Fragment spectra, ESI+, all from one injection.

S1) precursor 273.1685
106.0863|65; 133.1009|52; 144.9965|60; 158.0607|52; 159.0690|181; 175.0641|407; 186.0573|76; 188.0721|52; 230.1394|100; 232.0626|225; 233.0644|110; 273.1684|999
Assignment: Small ions: 133.1009 C10H13+, 106.0863 C4H12NO2+. It comes off at 11.6 min.

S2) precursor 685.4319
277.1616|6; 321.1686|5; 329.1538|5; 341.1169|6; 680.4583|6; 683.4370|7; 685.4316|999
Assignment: Best ion formula, uncertain: C42H63NaO4P+. This ion alone may not settle the call. It comes off at 12.1 min.

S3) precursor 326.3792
71.0855|23 "C5H11+"; 118.1217|14; 184.2030|44; 186.2220|169 "C12H28N+"; 229.1041|39; 239.1244|18; 241.1018|17; 249.1819|16; 270.7584|14; 326.3784|999 "precursor"
Assignment: [M]+ of C22H48N; a weak lead is Didecyl-dimethylammonium, CCCCCCCCCC[N+](C)(C)CCCCCCCCCC or something close to it. This scan alone may not settle the call. Estimated probability 0.61. It comes off at 12.0 min.
Possible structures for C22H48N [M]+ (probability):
- 0.61 Didecyl-dimethylammonium, CCCCCCCCCC[N+](C)(C)CCCCCCCCCC
- 0.39 none of these

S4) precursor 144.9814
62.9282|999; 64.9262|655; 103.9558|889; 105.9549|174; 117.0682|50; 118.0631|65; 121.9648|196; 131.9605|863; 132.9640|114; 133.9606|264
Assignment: Reads as inorganic or metal-containing ion. Estimated probability 0.80. It comes off at 11.8 min.

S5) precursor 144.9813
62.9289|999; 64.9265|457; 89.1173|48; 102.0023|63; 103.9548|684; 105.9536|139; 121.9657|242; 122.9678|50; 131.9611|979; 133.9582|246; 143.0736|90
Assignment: Reads as inorganic or metal-containing ion. Estimated probability 0.80. It comes off at 11.5 min.

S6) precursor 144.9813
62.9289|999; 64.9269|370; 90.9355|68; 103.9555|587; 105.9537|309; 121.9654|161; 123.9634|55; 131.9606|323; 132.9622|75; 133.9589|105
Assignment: Reads as inorganic or metal-containing ion. Estimated probability 0.80. It comes off at 12.1 min.

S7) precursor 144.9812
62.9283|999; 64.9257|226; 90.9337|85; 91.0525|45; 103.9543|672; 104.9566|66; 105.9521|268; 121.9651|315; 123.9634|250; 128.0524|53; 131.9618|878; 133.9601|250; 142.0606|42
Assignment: Reads as inorganic or metal-containing ion. Estimated probability 0.80. It comes off at 11.8 min.

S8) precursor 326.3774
115.0518|15; 123.0816|13; 136.0833|14; 143.0886|36; 147.1153|13; 166.1639|14; 183.0618|17; 186.0497|12; 186.2216|165 "C12H28N+"; 187.2278|34; 211.2022|13; 223.9759|27; 224.1355|14; 229.1030|15; 246.1339|13; 281.2167|15; 298.0846|14; 326.3779|999 "precursor"
Assignment: [M]+ of C22H48N; a weak lead is Didecyl-dimethylammonium, CCCCCCCCCC[N+](C)(C)CCCCCCCCCC or something close to it. Likely class: Organonitrogen compounds. This scan alone may not settle the call. Estimated probability 0.53. It comes off at 11.4 min.
Possible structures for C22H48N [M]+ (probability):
- 0.27 Didecyl-dimethylammonium, CCCCCCCCCC[N+](C)(C)CCCCCCCCCC
- 0.73 none of these

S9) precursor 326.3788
184.2040|20; 186.2213|221 "C12H28N+"; 192.0650|15; 210.0822|25; 227.0871|19; 229.1033|15; 265.0045|17; 326.3782|999 "precursor"
Assignment: Likely Didecyl-dimethylammonium, CCCCCCCCCC[N+](C)(C)CCCCCCCCCC or a close isomer (C22H48N, [M]+). Likely class: Organonitrogen compounds. This scan alone may not settle the call. Estimated probability 0.77. It comes off at 11.9 min.
Possible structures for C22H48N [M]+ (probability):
- 0.27 Didecyl-dimethylammonium, CCCCCCCCCC[N+](C)(C)CCCCCCCCCC
- 0.73 none of these

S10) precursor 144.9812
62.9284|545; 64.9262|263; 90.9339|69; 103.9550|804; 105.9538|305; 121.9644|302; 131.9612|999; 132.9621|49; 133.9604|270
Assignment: Reads as inorganic or metal-containing ion. Estimated probability 0.80. It comes off at 11.8 min.

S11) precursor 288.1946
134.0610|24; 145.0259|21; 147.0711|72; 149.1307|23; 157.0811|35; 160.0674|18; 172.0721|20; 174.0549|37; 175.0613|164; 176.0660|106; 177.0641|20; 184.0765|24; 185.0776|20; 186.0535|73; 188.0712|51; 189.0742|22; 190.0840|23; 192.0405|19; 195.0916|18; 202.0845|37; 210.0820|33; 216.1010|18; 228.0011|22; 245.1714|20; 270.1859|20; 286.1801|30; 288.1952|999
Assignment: Ion formula C18H26NO2+; adduct and structure open. It comes off at 11.6 min.

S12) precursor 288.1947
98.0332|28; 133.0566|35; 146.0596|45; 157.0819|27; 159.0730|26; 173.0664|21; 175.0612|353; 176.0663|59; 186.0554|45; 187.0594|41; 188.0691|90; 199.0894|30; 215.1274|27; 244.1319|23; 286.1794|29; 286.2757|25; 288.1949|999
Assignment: Best ion formula, uncertain: C18H26NO2+. This scan alone may not settle the call. It comes off at 11.6 min.

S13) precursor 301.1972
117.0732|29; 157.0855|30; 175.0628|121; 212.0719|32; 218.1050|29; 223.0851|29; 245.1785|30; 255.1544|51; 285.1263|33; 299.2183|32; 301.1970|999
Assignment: Precursor loses C2H6O to 255.1544. It comes off at 11.8 min.

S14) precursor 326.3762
58.0623|15; 85.1076|16; 87.0783|12; 105.0684|13; 112.1135|16; 119.0866|14; 121.0636|12; 146.9354|15; 169.0617|13; 181.0832|16; 186.2203|236 "C12H28N+"; 187.2234|47; 190.0320|13; 197.0743|22; 210.8629|23; 211.0914|12; 223.9746|15; 245.9576|51; 271.1176|17; 307.1534|12; 326.3772|999 "precursor"
Assignment: [M]+ of C22H48N; a weak lead is Didecyl-dimethylammonium, CCCCCCCCCC[N+](C)(C)CCCCCCCCCC or something close to it. This scan alone may not settle the call. Estimated probability 0.57. It comes off at 12.3 min.
Possible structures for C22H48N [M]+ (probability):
- 0.57 Didecyl-dimethylammonium, CCCCCCCCCC[N+](C)(C)CCCCCCCCCC
- 0.06 decyl-dimethyl-(8-methylnonyl)azanium, CCCCCCCCCC[N+](C)(C)CCCCCCCC(C)C
- 0.37 none of these

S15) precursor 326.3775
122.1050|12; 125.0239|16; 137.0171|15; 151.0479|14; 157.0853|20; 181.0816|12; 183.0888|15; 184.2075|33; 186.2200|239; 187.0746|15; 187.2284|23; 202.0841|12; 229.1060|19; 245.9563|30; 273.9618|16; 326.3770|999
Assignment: Best ion formula, uncertain: C22H48N+. It comes off at 11.7 min.

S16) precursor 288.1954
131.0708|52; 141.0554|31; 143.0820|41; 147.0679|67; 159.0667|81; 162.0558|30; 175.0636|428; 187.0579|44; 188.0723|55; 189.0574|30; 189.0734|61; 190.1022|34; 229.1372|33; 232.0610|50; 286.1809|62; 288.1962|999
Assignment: Ion formula C18H26NO2+; adduct and structure open. This scan alone may not settle the call. It comes off at 11.9 min.

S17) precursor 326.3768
121.0618|15; 129.0699|25; 184.2044|57; 186.2212|213 "C12H28N+"; 229.1600|14; 267.0172|19; 311.2201|16; 326.3775|999 "precursor"
Assignment: Likely Didecyl-dimethylammonium, CCCCCCCCCC[N+](C)(C)CCCCCCCCCC or a close isomer (C22H48N, [M]+). Likely class: Organonitrogen compounds. This scan alone may not settle the call. Estimated probability 0.80. It comes off at 11.9 min.
Possible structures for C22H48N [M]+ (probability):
- 0.80 Didecyl-dimethylammonium, CCCCCCCCCC[N+](C)(C)CCCCCCCCCC
- 0.20 none of these

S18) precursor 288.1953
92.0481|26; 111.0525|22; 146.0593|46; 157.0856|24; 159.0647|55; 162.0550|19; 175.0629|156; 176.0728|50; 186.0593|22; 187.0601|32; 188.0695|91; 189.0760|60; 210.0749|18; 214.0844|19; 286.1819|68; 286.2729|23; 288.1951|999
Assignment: Best ion formula, uncertain: C18H26NO2+. This scan alone may not settle the call. It comes off at 11.5 min.

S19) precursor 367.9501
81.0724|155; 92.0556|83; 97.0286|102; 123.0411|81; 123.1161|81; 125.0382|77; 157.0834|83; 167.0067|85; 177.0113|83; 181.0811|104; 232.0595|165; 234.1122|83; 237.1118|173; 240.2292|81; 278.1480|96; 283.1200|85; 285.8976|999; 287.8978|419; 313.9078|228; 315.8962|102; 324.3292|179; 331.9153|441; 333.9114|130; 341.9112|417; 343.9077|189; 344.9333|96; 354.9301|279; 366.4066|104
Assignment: Reads as inorganic or metal-containing ion. This scan alone may not settle the call. Estimated probability 0.61. It comes off at 11.5 min.

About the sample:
Organism or sample type: Pseudomonas aeruginosa
Acquired on: impact
Study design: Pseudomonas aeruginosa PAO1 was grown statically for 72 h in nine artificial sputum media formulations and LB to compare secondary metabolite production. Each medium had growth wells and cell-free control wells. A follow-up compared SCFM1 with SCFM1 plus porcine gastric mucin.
Sample: strain: PAO1; medium: LB; time: 72 h; setting: static 24-well plate, 37 C
Study: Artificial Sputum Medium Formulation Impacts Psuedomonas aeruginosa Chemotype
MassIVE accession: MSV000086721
